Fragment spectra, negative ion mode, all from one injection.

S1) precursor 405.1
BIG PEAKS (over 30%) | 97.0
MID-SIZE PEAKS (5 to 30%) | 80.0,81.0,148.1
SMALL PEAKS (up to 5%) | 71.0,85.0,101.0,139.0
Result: C16H21O10S-; most likely C16H22O10S as [M-H]-. No structure assigned.

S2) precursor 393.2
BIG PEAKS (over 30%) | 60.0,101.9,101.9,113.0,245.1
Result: The ion is C21H29O7-. This scan alone may not settle the call.

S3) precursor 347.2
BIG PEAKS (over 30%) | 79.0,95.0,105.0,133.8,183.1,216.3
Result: Ion formula probably C20H27O5-.

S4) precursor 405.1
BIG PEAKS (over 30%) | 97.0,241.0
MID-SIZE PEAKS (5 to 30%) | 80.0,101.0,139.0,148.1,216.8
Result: C16H21O10S-; most likely C16H22O10S as [M-H]-. No structure assigned.

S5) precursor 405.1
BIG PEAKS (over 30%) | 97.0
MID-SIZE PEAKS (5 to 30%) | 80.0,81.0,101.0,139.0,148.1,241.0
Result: C16H21O10S-; most likely C16H22O10S as [M-H]-. No structure assigned.

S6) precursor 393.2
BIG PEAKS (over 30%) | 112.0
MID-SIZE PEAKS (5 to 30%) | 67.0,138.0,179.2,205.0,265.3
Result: The ion is C21H29O7-. This scan alone may not settle the call.

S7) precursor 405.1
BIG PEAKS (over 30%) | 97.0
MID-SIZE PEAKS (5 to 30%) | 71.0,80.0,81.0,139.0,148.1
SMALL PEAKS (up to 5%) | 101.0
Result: C16H21O10S-; most likely C16H22O10S as [M-H]-. No structure assigned.

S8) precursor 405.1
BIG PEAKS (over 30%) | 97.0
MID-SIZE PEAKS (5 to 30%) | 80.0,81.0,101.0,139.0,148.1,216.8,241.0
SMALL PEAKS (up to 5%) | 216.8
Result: C16H21O10S-; most likely C16H22O10S as [M-H]-. No structure assigned.

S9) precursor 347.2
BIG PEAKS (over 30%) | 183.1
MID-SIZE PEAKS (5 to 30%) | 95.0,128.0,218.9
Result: The ion is C20H27O5-. This scan alone may not settle the call.

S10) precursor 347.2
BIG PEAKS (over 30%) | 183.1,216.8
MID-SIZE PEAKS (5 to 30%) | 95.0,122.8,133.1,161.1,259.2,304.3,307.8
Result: Ion formula probably C20H27O5-.

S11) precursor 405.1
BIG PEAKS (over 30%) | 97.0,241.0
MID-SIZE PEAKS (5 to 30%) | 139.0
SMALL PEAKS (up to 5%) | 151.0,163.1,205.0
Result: C16H21O10S-; most likely C16H22O10S as [M-H]-. No structure assigned.

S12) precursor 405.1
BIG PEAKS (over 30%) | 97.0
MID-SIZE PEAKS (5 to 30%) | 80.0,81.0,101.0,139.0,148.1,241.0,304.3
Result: C16H21O10S-; most likely C16H22O10S as [M-H]-. No structure assigned.

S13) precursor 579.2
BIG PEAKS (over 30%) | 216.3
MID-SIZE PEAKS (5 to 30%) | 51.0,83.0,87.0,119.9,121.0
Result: Ion formula probably C28H35O13-.

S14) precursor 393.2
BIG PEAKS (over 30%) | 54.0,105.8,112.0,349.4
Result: Ion formula probably C21H29O7-.

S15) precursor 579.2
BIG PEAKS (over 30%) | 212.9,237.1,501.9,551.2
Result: Ion formula probably C33H31N4O4S-.

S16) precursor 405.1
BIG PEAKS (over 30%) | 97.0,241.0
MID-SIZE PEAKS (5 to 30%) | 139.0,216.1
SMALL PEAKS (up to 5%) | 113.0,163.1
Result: C16H21O10S-; most likely C16H22O10S as [M-H]-. No structure assigned.

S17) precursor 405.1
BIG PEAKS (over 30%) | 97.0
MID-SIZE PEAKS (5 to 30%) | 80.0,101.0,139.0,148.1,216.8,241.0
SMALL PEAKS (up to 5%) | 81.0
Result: C16H21O10S-; most likely C16H22O10S as [M-H]-. No structure assigned.

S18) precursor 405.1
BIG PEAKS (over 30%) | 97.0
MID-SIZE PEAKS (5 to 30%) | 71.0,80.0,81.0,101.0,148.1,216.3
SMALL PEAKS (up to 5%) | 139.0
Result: C16H21O10S-; most likely C16H22O10S as [M-H]-. No structure assigned.

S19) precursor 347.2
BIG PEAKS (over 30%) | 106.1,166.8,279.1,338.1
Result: The ion is C20H27O5-. This scan alone may not settle the call.

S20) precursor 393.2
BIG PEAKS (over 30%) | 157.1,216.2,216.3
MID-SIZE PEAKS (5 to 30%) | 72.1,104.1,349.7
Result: The ion is C21H29O7-. This scan alone may not settle the call.

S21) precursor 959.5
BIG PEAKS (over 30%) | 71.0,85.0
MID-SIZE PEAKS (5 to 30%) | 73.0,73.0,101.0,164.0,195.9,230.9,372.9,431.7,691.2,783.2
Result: Ion formula probably C47H75O20-. This ion alone may not settle the call.

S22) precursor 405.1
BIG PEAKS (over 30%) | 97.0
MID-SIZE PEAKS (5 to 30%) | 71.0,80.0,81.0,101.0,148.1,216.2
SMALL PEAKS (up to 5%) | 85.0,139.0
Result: C16H21O10S-; most likely C16H22O10S as [M-H]-. No structure assigned.

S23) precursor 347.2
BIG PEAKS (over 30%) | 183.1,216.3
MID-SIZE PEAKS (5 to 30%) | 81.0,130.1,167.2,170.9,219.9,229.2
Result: Ion formula probably C20H27O5-. This scan alone may not settle the call.

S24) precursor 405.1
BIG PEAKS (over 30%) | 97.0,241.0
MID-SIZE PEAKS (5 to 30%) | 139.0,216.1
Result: C16H21O10S-; most likely C16H22O10S as [M-H]-. No structure assigned.

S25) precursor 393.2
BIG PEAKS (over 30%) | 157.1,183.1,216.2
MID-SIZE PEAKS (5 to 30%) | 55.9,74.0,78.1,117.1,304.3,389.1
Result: The ion is C21H29O7-. This scan alone may not settle the call.

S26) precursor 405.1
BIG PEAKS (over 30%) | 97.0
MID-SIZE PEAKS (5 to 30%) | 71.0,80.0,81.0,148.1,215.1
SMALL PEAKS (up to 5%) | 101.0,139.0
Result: C16H21O10S-; most likely C16H22O10S as [M-H]-. No structure assigned.

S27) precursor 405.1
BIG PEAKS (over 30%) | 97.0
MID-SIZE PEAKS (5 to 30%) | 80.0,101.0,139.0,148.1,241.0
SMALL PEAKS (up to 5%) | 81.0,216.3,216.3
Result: C16H21O10S-; most likely C16H22O10S as [M-H]-. No structure assigned.

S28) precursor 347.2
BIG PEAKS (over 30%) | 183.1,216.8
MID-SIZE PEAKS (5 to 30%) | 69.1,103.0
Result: The ion is C20H27O5-.

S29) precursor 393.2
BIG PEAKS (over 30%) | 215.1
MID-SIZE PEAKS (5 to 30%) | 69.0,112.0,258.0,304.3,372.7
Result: The ion is C21H29O7-. This scan alone may not settle the call.
